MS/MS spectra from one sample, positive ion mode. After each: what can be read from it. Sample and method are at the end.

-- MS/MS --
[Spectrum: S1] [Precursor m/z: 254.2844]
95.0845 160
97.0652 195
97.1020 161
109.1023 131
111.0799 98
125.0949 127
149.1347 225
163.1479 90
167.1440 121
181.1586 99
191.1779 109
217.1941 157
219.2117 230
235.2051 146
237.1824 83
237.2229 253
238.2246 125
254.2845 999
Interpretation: Fragment formulas: 97.1020 C7H13+, 95.0845 C7H11+. Ion formula probably C17H36N+. Much of the strong signal is not assigned to this ion. Observed at 360 s.

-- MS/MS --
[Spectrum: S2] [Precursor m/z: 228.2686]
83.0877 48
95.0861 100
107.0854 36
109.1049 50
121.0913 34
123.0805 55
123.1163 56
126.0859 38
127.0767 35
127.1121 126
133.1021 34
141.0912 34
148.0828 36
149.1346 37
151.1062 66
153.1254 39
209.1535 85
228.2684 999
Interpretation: Ion formula probably C15H34N+. The call may need more than this one scan. Observed at 361 s.

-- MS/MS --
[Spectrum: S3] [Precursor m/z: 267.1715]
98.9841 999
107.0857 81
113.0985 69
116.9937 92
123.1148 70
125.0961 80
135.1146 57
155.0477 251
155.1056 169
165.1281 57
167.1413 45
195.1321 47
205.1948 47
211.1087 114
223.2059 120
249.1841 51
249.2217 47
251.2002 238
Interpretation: Neutral losses: C4H8 to 211.1087. Assigned ions: 155.0477 C4H12O4P+, 98.9841 H4O4P+. [M+H]+ of C12H27O4P; best candidate, uncertain: Tributyl phosphate, CCCCOP(=O)(OCCCC)OCCCC. Likely class: Organic phosphoric acids and derivatives. Observed at 365 s.
Ranked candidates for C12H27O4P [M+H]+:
  Tributyl phosphate, CCCCOP(=O)(OCCCC)OCCCC (0.56)
  Triisobutyl phosphate, CC(C)COP(=O)(OCC(C)C)OCC(C)C (0.05)
  something else (0.39)

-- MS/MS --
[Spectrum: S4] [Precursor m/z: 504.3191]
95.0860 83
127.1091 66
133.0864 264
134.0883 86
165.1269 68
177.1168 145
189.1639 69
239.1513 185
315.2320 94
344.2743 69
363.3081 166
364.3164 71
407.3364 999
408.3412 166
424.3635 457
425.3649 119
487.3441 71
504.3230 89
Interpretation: Neutral losses: SO3 to 424.3635. Ion formula probably C22H50NO9S+. This scan alone may not settle the call. Observed at 364 s.
Ranked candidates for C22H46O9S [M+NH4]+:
  C12-alkyl-5-ethoxy-sulfate, CCCCCCCCCCCCOCCOCCOCCOCCOCCOS(=O)(=O)O (0.27)
  something else (0.73)

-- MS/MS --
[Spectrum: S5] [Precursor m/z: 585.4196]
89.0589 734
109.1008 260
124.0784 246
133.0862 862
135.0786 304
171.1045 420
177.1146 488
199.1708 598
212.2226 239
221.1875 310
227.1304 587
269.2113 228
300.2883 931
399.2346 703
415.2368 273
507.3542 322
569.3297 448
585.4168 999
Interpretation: Small ions: 133.0862 C6H13O3+, 109.1008 C8H13+, 89.0589 C4H9O2+. No confident formula. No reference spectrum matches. Observed at 357 s.

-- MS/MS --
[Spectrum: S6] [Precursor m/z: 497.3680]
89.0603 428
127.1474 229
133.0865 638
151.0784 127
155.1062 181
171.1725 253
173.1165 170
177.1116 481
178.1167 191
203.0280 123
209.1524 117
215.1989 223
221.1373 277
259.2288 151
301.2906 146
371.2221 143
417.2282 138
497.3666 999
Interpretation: Main product ions: 177.1116 C8H17O4+, 133.0865 C6H13O3+, 89.0603 C4H9O2+. Ion formula probably C25H53O9+. Observed at 356 s.

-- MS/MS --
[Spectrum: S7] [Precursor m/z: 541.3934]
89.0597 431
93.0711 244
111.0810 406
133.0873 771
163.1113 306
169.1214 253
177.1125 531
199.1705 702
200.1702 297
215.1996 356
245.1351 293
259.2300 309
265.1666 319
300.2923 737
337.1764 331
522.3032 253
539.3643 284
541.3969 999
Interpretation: Small ions: 111.0810 C7H11O+, 89.0597 C4H9O2+. No confident formula. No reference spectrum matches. Observed at 357 s.

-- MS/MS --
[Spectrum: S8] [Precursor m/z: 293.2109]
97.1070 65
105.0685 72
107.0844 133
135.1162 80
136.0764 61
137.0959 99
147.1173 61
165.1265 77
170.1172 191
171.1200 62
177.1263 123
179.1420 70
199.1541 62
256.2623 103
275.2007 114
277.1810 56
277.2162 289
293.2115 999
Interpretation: Neutral losses: H2O to 275.2007. Fragment formulas: 275.2007 C18H27O2+, 177.1263 C12H17O+. The ion is C18H29O3+. Observed at 362 s.

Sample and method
Listed for the study as a whole: Homo sapiens, environmental samples
Instrument: maXis
Preparation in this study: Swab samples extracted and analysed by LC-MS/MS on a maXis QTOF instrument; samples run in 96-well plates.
Material: house floor surface
Project: Amazon skin and environmental samples
